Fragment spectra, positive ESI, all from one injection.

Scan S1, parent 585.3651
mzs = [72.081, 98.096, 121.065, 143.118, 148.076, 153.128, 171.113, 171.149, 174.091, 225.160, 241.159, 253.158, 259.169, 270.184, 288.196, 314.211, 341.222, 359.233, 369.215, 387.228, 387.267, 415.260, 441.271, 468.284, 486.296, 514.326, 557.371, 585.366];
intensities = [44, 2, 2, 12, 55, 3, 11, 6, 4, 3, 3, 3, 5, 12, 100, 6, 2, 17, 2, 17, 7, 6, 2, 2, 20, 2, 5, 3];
ion = ["C4H10N+", "", "", "C7H15N2O+", "C9H10NO+", "", "C8H15N2O2+", "C9H19N2O+", "", "", "", "", "C17H23O2+", "", "C18H26NO2+", "C20H28NO2+", "", "C21H31N2O3+", "", "C22H31N2O4+", "", "C24H35N2O4+", "", "", "C27H40N3O5+ (C5H9NO lost)", "", "C31H49N4O5+ (CO lost)", "C32H49N4O6+ precursor"]
What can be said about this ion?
Tentative composition C32H49N4O6+. tR 11.2 min.

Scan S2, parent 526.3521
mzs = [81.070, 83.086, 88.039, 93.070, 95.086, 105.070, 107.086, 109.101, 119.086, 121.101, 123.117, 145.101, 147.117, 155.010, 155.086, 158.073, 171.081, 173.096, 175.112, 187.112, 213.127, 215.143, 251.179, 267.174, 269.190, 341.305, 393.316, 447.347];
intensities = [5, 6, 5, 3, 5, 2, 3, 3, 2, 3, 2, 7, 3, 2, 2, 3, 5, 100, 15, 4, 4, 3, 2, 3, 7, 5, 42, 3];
ion = ["C6H9+", "C6H11+", "C3H6NO2+", "", "C7H11+", "", "", "", "", "", "", "C11H13+", "", "", "", "", "C12H11O+", "C12H13O+", "C12H15O+", "C13H15O+", "C15H17O+", "", "", "", "C19H25O+", "C21H41O3+", "C28H41O+", ""]
Identity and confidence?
Tentative composition C32H48NO5+. tR 11.3 min.

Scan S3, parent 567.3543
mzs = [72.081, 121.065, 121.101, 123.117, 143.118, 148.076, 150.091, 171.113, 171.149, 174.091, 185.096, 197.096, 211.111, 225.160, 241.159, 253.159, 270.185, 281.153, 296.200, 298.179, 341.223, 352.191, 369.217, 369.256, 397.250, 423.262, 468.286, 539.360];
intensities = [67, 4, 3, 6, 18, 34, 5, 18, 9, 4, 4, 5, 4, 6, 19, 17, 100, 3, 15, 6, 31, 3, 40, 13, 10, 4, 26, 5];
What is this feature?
Small ions: 171.149 C9H19N2O+, 171.113 C8H15N2O2+, 143.118 C7H15N2O+, 123.117 C9H15+, 72.081 C4H10N+. Tentative formulas, best first: C32H47N4O5+, score 0.09. tR 11.2 min.

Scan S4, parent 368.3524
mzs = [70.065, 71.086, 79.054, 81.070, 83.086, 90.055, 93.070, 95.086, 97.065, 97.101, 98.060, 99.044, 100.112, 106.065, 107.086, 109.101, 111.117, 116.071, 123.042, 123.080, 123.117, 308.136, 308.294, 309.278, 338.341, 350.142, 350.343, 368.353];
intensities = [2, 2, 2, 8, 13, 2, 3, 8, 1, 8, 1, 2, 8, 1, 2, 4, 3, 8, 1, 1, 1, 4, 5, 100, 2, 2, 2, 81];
ion = ["", "", "", "C6H9+", "C6H11+", "", "", "C7H11+", "", "C7H13+", "", "", "C6H14N+", "", "", "C8H13+", "", "C5H10NO2+", "", "", "", "", "C20H38NO+ (C3H8O lost)", "C20H37O2+ (C3H9N lost)", "", "", "", "C23H46NO2+ precursor"]
What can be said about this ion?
Tentatively the lipid FA 18:1 ester of choline (C23H46NO2, [M]+). tR 11.1 min.

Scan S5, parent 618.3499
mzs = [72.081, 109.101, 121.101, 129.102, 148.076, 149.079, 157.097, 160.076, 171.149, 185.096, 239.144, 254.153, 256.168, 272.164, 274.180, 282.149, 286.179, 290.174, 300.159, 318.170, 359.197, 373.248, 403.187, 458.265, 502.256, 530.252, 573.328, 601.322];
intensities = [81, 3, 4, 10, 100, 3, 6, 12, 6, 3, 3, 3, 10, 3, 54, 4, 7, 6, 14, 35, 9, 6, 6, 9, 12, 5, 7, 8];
ion = ["C4H10N+", "", "", "C6H13N2O+", "C9H10NO+", "", "C7H13N2O2+", "C10H10NO+", "C9H19N2O+", "", "", "", "", "", "C17H24NO2+", "", "C18H24NO2+", "C17H24NO3+", "C18H22NO3+", "C18H24NO4+", "C20H27N2O4+", "C22H33N2O3+", "C21H27N2O6+", "C25H36N3O5+", "C26H36N3O7+", "", "C30H45N4O7+ (CH3NO lost)", "C31H45N4O8+ (NH3 lost)"]
Best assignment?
Tentative composition C31H48N5O8+. tR 11.1 min.

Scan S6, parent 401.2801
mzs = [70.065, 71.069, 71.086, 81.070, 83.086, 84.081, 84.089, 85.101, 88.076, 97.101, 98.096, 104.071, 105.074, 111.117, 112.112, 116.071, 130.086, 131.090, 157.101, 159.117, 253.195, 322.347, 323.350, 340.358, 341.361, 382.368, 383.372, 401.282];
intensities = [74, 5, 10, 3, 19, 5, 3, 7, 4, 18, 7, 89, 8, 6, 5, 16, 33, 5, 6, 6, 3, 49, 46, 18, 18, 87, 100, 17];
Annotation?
Small ions: 159.117 C12H15+, 157.101 C12H13+, 130.086 C6H12NO2+, 116.071 C5H10NO2+, 111.117 C8H15+, 104.071 C4H10NO2+, 98.096 C6H12N+, 97.101 C7H13+, 85.101 C6H13+, 84.081 C5H10N+, 83.086 C6H11+, 71.086 C5H11+, 70.065 C4H8N+. tR 11.3 min.

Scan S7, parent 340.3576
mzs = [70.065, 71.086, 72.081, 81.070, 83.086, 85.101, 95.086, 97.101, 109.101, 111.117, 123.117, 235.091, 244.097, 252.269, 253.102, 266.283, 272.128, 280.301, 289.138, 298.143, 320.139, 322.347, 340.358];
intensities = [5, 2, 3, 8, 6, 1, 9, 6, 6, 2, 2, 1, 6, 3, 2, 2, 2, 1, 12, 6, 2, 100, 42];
ion = ["C4H8N+", "", "", "C6H9+", "C6H11+", "", "C7H11+", "C7H13+", "C8H13+", "", "", "", "", "", "", "", "", "", "", "", "", "C22H44N+ (H2O lost)", "C22H46NO+ precursor"]
What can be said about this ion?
Tentatively the lipid SPB 22:1;O (C22H45NO, [M+H]+). tR 11.1 min.

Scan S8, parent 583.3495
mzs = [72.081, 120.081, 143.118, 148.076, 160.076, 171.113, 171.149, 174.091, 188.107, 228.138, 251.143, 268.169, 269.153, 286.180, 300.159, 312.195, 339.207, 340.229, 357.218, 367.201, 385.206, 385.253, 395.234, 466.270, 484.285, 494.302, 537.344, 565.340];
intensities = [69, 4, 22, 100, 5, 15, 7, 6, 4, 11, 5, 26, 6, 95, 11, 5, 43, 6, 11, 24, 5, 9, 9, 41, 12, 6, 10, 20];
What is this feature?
Mass differences fit H2O to 565.340. Small ions: 171.149 C9H19N2O+, 171.113 C8H15N2O2+, 143.118 C7H15N2O+, 72.081 C4H10N+. Tentative formulas, best first: C32H47N4O6+, score 0.34. tR 11.3 min.

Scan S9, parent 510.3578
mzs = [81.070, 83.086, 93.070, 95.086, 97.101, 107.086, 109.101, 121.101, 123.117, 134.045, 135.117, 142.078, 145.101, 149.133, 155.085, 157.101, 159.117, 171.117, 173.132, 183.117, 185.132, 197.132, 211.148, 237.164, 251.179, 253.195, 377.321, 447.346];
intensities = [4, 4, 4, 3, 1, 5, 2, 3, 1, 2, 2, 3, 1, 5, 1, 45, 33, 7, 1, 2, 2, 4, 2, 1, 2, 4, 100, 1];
ion = ["", "C6H11+", "C7H9+", "", "", "C8H11+", "", "", "", "", "", "", "", "C11H17+", "", "C12H13+", "C12H15+", "C13H15+", "", "", "", "", "", "", "", "", "C28H41+", ""]
Identity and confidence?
Tentative composition C32H48NO4+. tR 11.2 min.

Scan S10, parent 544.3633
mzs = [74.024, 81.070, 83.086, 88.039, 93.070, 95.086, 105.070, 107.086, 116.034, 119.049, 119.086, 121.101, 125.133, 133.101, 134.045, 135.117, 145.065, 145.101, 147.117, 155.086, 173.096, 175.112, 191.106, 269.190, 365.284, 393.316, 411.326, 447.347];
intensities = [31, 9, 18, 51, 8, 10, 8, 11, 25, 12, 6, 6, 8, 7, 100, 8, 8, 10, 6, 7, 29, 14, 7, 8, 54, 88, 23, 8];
ion = ["C2H4NO2+", "C6H9+", "C6H11+", "C3H6NO2+", "C7H9+", "C7H11+", "C8H9+", "C8H11+", "C4H6NO3+", "C8H7O+", "C9H11+", "C9H13+", "C9H17+", "C10H13+", "C4H8NO4+", "C10H15+", "C10H9O+", "C11H13+", "C11H15+", "C12H11+", "C12H13O+", "C12H15O+", "C12H15O2+", "C19H25O+", "C26H37O+", "C28H41O+", "C28H43O2+", "C28H47O4+ (C4H3NO2 lost)"]
Which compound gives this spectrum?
Tentative composition C32H50NO6+. tR 11.3 min.

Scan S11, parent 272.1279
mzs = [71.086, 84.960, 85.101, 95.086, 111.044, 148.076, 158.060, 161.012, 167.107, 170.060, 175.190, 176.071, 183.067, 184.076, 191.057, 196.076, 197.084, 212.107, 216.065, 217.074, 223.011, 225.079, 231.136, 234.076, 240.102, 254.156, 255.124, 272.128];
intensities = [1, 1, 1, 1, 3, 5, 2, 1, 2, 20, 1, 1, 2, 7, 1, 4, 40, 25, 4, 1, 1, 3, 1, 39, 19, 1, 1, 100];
ion = ["", "", "", "", "C6H7O2+", "C9H10NO+", "C10H8NO+", "", "C10H15O2+", "C11H8NO+", "", "", "", "C12H10NO+ (C4H8O2 lost)", "", "C13H10NO+ (C3H8O2 lost)", "C13H11NO+•", "C14H14NO+ (C2H4O2 lost)", "C12H10NO3+ (C4H8 lost)", "", "", "", "", "", "C15H14NO2+ (CH4O lost)", "", "", "C16H18NO3+ precursor"]
Which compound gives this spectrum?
Tentative composition C16H18NO3+. tR 11.2 min.

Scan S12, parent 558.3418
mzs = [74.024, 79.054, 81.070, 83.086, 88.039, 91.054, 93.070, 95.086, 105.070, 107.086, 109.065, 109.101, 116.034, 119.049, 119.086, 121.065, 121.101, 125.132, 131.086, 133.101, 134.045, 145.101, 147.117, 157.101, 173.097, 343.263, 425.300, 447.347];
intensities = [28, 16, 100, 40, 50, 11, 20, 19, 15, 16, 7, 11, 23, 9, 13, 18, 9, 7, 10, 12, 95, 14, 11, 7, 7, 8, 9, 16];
ion = ["C2H4NO2+", "C6H7+", "C6H9+", "C6H11+", "C3H6NO2+", "C7H7+", "C7H9+", "C7H11+", "C8H9+", "C8H11+", "C7H9O+", "C8H13+", "C4H6NO3+", "C8H7O+", "C9H11+", "C8H9O+", "C9H13+", "C9H17+", "C10H11+", "C10H13+", "C4H8NO4+", "C11H13+", "C11H15+", "C12H13+", "C12H13O+", "C23H35O2+", "", ""]
What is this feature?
Likely formula C32H47NO7 ([M+H]+, ion C32H48NO7+). tR 11.3 min.

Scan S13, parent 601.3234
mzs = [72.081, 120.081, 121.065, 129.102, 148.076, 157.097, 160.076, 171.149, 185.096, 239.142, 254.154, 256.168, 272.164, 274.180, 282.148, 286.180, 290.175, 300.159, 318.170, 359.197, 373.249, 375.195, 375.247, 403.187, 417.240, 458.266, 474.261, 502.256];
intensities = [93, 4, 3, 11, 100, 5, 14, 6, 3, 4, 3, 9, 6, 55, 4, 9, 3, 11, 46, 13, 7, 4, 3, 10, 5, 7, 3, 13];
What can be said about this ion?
Small ions: 171.149 C9H19N2O+, 157.097 C7H13N2O2+, 129.102 C6H13N2O+, 72.081 C4H10N+. Tentative formulas, best first: C31H45N4O8+, score 0.13. tR 11.3 min.

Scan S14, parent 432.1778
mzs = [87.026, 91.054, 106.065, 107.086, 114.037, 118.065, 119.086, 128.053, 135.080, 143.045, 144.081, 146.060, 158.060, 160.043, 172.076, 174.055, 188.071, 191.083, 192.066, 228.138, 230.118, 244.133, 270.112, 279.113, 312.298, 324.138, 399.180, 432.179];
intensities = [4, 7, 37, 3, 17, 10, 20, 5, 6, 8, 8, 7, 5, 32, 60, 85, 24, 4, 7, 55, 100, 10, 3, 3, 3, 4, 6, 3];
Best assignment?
Small ions: 144.081 C10H10N+, 143.045 C5H7N2O3+, 135.080 C9H11O+, 119.086 C9H11+, 118.065 C8H8N+, 106.065 C7H8N+, 91.054 C7H7+. Tentative formulas, best first: C22H30N3O2S2+, score 0.30. tR 11.3 min.

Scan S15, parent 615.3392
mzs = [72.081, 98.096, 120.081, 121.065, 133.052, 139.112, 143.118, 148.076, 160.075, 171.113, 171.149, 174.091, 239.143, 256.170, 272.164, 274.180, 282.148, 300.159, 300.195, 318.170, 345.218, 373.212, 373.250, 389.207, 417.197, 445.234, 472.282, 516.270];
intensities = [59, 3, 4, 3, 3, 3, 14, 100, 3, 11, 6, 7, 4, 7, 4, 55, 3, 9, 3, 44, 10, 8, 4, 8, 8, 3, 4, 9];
ion = ["C4H10N+", "", "", "", "", "", "C7H15N2O+", "C9H10NO+", "", "C8H15N2O2+", "C9H19N2O+", "C11H12NO+", "C17H19O+", "C17H22NO+", "C17H22NO2+", "C17H24NO2+", "", "C18H22NO3+", "", "C18H24NO4+", "C20H29N2O3+", "C21H29N2O4+", "", "C21H29N2O5+", "C17H29N4O8+", "", "C26H38N3O5+", "C27H38N3O7+ (C5H9NO lost)"]
What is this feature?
Tentative composition C32H47N4O8+. tR 11.3 min.

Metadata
Sample origin: Penicillium
Mass spectrometer: Q Exactive
Extract: methanol-water (1:1)
Material: fungal Mycelia
Time: 1 month
Method: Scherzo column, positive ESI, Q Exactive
Study: Tomato Endophyte Positive Mode
Tags: Tomato, Endophyte
Repository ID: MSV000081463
